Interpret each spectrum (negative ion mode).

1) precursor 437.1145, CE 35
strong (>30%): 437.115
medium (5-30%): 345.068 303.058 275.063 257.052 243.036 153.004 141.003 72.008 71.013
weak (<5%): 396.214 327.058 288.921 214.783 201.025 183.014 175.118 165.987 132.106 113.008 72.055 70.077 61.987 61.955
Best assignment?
Losses from the precursor: C6H10O5 to 275.063, C6H12O6 to 257.052, C12H20O10 to 113.008. It comes off at 13.0 min.

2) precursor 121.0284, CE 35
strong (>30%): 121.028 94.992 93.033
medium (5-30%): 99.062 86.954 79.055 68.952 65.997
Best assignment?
Losses from the precursor: CO to 93.033. It comes off at 13.0 min.

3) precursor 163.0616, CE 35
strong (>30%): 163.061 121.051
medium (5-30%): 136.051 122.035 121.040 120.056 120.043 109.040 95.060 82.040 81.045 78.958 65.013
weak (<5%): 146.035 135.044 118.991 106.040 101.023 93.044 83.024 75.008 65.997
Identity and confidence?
Ion formula probably C7H7N4O-. Another ion of the same compound would help confirm this. It comes off at 13.1 min.

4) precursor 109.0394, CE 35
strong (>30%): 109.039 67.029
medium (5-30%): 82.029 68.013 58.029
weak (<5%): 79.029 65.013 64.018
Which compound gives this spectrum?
Losses from the precursor: HCN to 82.029, C2H2O to 67.029. It comes off at 13.1 min.

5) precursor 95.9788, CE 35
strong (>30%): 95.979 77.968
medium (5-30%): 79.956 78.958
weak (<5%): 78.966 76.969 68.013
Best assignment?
Likely inorganic or metal-containing ion. Confidence 0.80. It comes off at 13.2 min.

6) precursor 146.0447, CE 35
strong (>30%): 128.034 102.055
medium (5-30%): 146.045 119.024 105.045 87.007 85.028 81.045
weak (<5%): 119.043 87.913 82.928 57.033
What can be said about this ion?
Ion formula probably C5H8NO4-. This spectrum alone may not be enough to confirm it. It comes off at 13.2 min.

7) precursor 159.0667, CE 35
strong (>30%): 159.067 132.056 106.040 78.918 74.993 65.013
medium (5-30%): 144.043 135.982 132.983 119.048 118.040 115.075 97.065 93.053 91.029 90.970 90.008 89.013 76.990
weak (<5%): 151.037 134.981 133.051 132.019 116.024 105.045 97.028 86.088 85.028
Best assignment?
Ion formula probably C8H7N4-. This spectrum alone may not be enough to confirm it. It comes off at 13.2 min.

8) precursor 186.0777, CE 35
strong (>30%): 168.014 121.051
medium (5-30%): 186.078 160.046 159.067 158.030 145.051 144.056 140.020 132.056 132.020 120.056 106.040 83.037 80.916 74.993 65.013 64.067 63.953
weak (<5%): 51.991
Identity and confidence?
Composition C9H8N5-; not identified further. A better scan would help confirm this. It comes off at 13.2 min.

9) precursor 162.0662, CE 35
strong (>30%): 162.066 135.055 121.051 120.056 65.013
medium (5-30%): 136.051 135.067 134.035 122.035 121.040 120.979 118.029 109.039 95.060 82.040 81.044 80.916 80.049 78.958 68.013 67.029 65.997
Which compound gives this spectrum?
Losses from the precursor: HCN to 135.055, C2H4 to 134.035, C2H2O to 120.056. It comes off at 13.3 min.

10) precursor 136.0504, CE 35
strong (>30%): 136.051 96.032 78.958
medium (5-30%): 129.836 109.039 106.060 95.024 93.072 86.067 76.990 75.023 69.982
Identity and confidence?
Ion formula probably C6H6N3O-. A better scan would help confirm this. It comes off at 13.3 min.

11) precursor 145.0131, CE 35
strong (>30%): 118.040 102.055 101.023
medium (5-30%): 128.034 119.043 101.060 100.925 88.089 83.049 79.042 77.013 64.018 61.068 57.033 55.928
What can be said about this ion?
Ion formula probably C5H5O5-. This spectrum alone may not be enough to confirm it. Much of the strong signal is not assigned to this ion. It comes off at 13.3 min.

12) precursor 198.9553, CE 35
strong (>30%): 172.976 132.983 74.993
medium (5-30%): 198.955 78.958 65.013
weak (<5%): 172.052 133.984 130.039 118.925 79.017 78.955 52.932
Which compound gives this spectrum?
Likely inorganic or metal-containing ion. Confidence 0.80. It comes off at 13.3 min.

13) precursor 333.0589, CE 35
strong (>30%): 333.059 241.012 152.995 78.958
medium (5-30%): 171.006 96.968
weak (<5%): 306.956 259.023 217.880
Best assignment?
Composition C9H18O11P-; not identified further. A better scan would help confirm this. It comes off at 13.3 min.

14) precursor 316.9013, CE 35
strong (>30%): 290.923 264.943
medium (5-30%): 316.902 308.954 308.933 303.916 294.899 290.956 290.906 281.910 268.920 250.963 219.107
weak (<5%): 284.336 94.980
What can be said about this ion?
Likely inorganic or metal-containing ion. Confidence 0.80. It comes off at 13.5 min.

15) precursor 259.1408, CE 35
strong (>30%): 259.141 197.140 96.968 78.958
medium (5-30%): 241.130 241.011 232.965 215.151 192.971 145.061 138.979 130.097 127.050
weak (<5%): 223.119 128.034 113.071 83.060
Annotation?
Composition C10H19N4O4-; not identified further. A better scan would help confirm this. The spectrum may be mixed. It comes off at 13.5 min.

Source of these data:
Acquired on: Q Exactive
Setting: Puget Sound seawater, 8 m depth, summer
Dose: 90 nM
Treatment: 13C7,15N-labelled homarine
Latitude and longitude as deposited: 48.15 N, 123.01 W
Material: marine particulate matter on filter
Time: 96 hours
Method: HILIC negative mode DDA
Dataset: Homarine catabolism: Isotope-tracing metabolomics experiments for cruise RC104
